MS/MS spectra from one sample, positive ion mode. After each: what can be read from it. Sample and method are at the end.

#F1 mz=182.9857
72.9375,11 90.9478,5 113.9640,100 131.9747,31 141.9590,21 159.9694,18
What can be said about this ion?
Likely inorganic or metal-containing ion. (p = 0.80). Observed at 1.9 min.

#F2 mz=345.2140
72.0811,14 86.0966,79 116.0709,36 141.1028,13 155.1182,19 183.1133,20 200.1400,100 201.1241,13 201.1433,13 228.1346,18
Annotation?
[M+H]+ of C15H28N4O5; a weak lead is Asn-Ile-Val, CCC(C)C(NC(=O)C(N)CC(N)=O)C(=O)NC(C(=O)O)C(C)C or something close to it. (p = 0.52). Observed at 1.9 min.
Candidates for C15H28N4O5 [M+H]+, with the chance of each: Asn-Ile-Val, CCC(C)C(NC(=O)C(N)CC(N)=O)C(=O)NC(C(=O)O)C(C)C (0.29) | Asn-Leu-Val, CC(C)CC(NC(=O)C(N)CC(N)=O)C(=O)NC(C(=O)O)C(C)C (0.07) | something else (0.64)
Peak formulas, by exact mass: 72.0811 C4H10N+ | 86.0966 C5H12N+ | 116.0709 C5H10NO2+ | 141.1028 C7H13N2O+ | 155.1182 C8H15N2O+ | 183.1133 C9H15N2O2+ | 200.1400 C9H18N3O2+ | 201.1241 C9H17N2O3+ | 228.1346 C10H18N3O3+

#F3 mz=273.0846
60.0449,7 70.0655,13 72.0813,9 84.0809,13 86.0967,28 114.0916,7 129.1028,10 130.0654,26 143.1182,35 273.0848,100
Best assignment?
Tentative composition C12H14N2NaO4+. This ion alone may not settle the call. Observed at 1.9 min.

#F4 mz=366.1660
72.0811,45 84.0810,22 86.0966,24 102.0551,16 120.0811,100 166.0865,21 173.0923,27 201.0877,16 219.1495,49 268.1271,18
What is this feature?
[M+H]+ of C17H23N3O6; a weak lead is Glu-Ala-Phe, CC(NC(=O)C(N)CCC(=O)O)C(=O)NC(Cc1ccccc1)C(=O)O or something close to it. (p = 0.52). Observed at 1.9 min.
Candidates for C17H23N3O6 [M+H]+, with the chance of each: Glu-Ala-Phe, CC(NC(=O)C(N)CCC(=O)O)C(=O)NC(Cc1ccccc1)C(=O)O (0.42) | something else (0.58)
Peak formulas, by exact mass: 72.0811 C4H10N+ | 84.0810 C5H10N+ | 86.0966 C5H12N+ | 102.0551 C4H8NO2+ | 120.0811 C8H10N+ | 166.0865 C9H12NO2+ | 173.0923 C7H13N2O3+ | 201.0877 C8H13N2O4+ | 219.1495 C13H19N2O+

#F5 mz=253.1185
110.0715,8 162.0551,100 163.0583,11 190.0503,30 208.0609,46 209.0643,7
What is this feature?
Ion C12H17N2O4+, likely [M+NH4]+ of C12H13NO4; structure open. (p = 0.86). Observed at 1.9 min.
Peak formulas, by exact mass: 162.0551 C9H8NO2+ (loss of C3H9NO2) | 190.0503 C10H8NO3+ (loss of C2H9NO) | 208.0609 C10H10NO4+ (loss of C2H7N)

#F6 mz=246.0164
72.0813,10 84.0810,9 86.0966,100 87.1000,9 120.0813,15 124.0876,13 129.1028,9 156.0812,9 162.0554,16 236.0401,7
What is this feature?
Tentative composition C10H9KNO4+. This ion alone may not settle the call. Some main peaks are unassigned, so the spectrum may be mixed. Observed at 1.9 min.

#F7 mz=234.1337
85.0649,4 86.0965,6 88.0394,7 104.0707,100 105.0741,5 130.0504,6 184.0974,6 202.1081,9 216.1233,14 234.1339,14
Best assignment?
[M+H]+ of C10H19NO5; best candidate, uncertain: Methyl pantothenate, COC(=O)CCNC(=O)C(O)C(C)(C)CO. Likely class: Carboxylic acids and derivatives. (p = 0.65). Observed at 1.9 min.
Candidates for C10H19NO5 [M+H]+, with the chance of each: Methyl pantothenate, COC(=O)CCNC(=O)C(O)C(C)(C)CO (0.65) | something else (0.35)
Peak formulas, by exact mass: 85.0649 C5H9O+ | 86.0965 C5H12N+ | 88.0394 C3H6NO2+ | 104.0707 C4H10NO2+ | 130.0504 C5H8NO3+ | 184.0974 C9H14NO3+ (loss of CH6O2) | 202.1081 C9H16NO4+ (loss of CH4O) | 216.1233 C10H18NO4+ (loss of H2O) | 234.1339 C10H20NO5+ precursor

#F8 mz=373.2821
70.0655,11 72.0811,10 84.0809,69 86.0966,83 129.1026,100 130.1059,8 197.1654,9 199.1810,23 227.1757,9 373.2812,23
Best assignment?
[M+H]+ of C18H36N4O4; a weak lead is Lys-Ile-Leu, CCC(C)C(NC(=O)C(N)CCCCN)C(=O)NC(CC(C)C)C(=O)O or something close to it. Likely class: Polypeptides. (p = 0.52). Observed at 2.0 min.
Peak formulas, by exact mass: 70.0655 C4H8N+ | 72.0811 C4H10N+ | 84.0809 C5H10N+ | 86.0966 C5H12N+ | 129.1026 C6H13N2O+ | 197.1654 C11H21N2O+ | 199.1810 C11H23N2O+ | 227.1757 C12H23N2O2+ | 373.2812 C18H37N4O4+ precursor

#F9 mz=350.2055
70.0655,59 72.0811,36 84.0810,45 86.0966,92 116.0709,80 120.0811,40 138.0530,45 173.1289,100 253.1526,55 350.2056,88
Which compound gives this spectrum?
Ion C16H29N3NaO4+, likely [M+Na]+ of C16H29N3O4; structure open. (p = 0.87). Observed at 2.0 min.
Peak formulas, by exact mass: 70.0655 C4H8N+ | 72.0811 C4H10N+ | 84.0810 C5H10N+ | 86.0966 C5H12N+ | 116.0709 C5H10NO2+ | 120.0811 C8H10N+ | 138.0530 C5H9NNaO2+ | 173.1289 C8H17N2O2+ | 253.1526 C11H22N2NaO3+ (loss of C5H7NO) | 350.2056 C16H29N3NaO4+ precursor

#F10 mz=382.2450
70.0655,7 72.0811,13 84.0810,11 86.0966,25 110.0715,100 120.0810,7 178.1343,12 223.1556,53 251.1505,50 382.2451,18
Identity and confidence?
[M+H]+ of C18H31N5O4; a weak lead is CCC(C)C(NC(=O)C(Cc1cnc[nH]1)NC(=O)C(N)CC(C)C)C(=O)O or something close to it. Likely class: Polypeptides. (p = 0.52). Observed at 2.0 min.
Peak formulas, by exact mass: 70.0655 C4H8N+ | 72.0811 C4H10N+ | 84.0810 C5H10N+ | 86.0966 C5H12N+ | 110.0715 C5H8N3+ | 120.0810 C8H10N+ | 178.1343 C10H16N3+ | 223.1556 C11H19N4O+ | 251.1505 C12H19N4O2+ | 382.2451 C18H32N5O4+ precursor

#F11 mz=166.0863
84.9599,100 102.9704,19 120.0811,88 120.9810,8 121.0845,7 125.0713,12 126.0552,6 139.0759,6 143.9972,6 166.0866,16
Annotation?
Ion formula C9H12NO2+; adduct and structure open. Possibly formed in the source. Some main peaks are unassigned, so the spectrum may be mixed. Observed at 2.0 min.

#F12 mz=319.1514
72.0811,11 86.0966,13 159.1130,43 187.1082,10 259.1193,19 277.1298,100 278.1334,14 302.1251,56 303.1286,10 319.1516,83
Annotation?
Tentative composition C14H19N6O3+. A better scan would help confirm this. (p = 0.75). Observed at 2.0 min.
Peak formulas, by exact mass: 72.0811 C4H10N+ | 86.0966 C5H12N+ | 159.1130 C7H15N2O2+ | 187.1082 C8H15N2O3+ | 259.1193 C13H15N4O2+ (loss of CH4N2O) | 277.1298 C13H17N4O3+ (loss of CH2N2) | 302.1251 C14H16N5O3+ (loss of NH3) | 319.1516 C14H19N6O3+ precursor

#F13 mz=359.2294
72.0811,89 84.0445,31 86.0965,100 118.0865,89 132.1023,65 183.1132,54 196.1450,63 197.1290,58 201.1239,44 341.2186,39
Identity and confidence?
[M+H]+ of C16H30N4O5; a weak lead is Gln-Val-Leu, CC(C)CC(NC(=O)C(NC(=O)C(N)CCC(N)=O)C(C)C)C(=O)O or something close to it. (p = 0.51). Observed at 2.0 min.
Candidates for C16H30N4O5 [M+H]+, with the chance of each: Gln-Val-Leu, CC(C)CC(NC(=O)C(NC(=O)C(N)CCC(N)=O)C(C)C)C(=O)O (0.33) | Gln-Val-Ile, CCC(C)C(NC(=O)C(NC(=O)C(N)CCC(N)=O)C(C)C)C(=O)O (0.12) | something else (0.55)
Peak formulas, by exact mass: 72.0811 C4H10N+ | 84.0445 C4H6NO+ | 86.0965 C5H12N+ | 118.0865 C5H12NO2+ | 132.1023 C6H14NO2+ | 183.1132 C9H15N2O2+ | 196.1450 C10H18N3O+ | 197.1290 C10H17N2O2+ | 201.1239 C9H17N2O3+ | 341.2186 C16H29N4O4+ (loss of H2O)

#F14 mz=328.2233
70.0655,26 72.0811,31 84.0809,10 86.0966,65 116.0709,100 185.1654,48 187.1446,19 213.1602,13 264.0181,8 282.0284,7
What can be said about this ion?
[M+H]+ of C16H29N3O4; a weak lead is Leu-Val-Pro, CC(C)CC(N)C(=O)NC(C(=O)N1CCCC1C(=O)O)C(C)C or something close to it. Likely class: Carboxylic acids and derivatives. (p = 0.52). Observed at 2.0 min.
Candidates for C16H29N3O4 [M+H]+, with the chance of each: Ile-Val-Pro, CCC(C)C(N)C(=O)NC(C(=O)N1CCCC1C(=O)O)C(C)C (0.10) | Val-Ile-Pro, CCC(C)C(NC(=O)C(N)C(C)C)C(=O)N1CCCC1C(=O)O (0.08) | Leu-Val-Pro, CC(C)CC(N)C(=O)NC(C(=O)N1CCCC1C(=O)O)C(C)C (0.06) | Val-Leu-Pro, CC(C)CC(NC(=O)C(N)C(C)C)C(=O)N1CCCC1C(=O)O (0.04) | something else (0.72)
Peak formulas, by exact mass: 70.0655 C4H8N+ | 72.0811 C4H10N+ | 84.0809 C5H10N+ | 86.0966 C5H12N+ | 116.0709 C5H10NO2+ | 185.1654 C10H21N2O+ | 187.1446 C9H19N2O2+ | 213.1602 C11H21N2O2+

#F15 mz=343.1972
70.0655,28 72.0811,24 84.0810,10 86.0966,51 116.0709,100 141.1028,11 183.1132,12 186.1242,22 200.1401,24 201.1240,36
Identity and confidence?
Ion C15H27N4O5+, likely [M+H]+ of C15H26N4O5; structure open. (p = 0.73). Observed at 2.0 min.
Peak formulas, by exact mass: 70.0655 C4H8N+ | 72.0811 C4H10N+ | 84.0810 C5H10N+ | 86.0966 C5H12N+ | 116.0709 C5H10NO2+ | 141.1028 C7H13N2O+ | 183.1132 C9H15N2O2+ | 186.1242 C8H16N3O2+ | 200.1401 C9H18N3O2+ | 201.1240 C9H17N2O3+

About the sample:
Source: Homo sapiens
Instrument: Q Exactive
Preparation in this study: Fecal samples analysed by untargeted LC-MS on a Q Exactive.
Material: feces
Clinical group: inflammatory bowel disease
Project: IBD Stool Samples Metabolomics
Tags: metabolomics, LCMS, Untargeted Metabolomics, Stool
